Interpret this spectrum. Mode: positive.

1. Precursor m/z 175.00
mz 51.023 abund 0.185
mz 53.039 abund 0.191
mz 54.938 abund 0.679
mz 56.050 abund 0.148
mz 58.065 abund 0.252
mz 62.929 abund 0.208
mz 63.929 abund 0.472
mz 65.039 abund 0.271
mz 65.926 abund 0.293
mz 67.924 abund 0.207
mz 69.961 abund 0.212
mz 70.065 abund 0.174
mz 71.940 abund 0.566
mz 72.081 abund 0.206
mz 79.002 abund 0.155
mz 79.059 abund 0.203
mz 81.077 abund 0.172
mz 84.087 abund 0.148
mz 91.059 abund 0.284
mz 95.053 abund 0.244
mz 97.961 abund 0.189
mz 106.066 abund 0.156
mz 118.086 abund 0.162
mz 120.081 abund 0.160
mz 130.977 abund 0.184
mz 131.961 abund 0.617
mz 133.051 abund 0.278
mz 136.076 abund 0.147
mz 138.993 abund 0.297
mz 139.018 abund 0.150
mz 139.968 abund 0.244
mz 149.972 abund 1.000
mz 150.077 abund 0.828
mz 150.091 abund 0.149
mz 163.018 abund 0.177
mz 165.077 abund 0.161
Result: Likely inorganic or metal-containing ion. A better scan would help confirm this. RT = 442 s

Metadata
Organism listed for the study: Air samples (PM2.5)
Instrument: Q Exactive HF-X
Preparation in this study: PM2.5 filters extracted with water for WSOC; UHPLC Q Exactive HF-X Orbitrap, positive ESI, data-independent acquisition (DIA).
Extract: water (water-soluble organic compounds)
Material: PM2.5 air particulate
Dataset: MCOH LC-Orbitrap HRMS ESI+ WSOC Dataset
Accession: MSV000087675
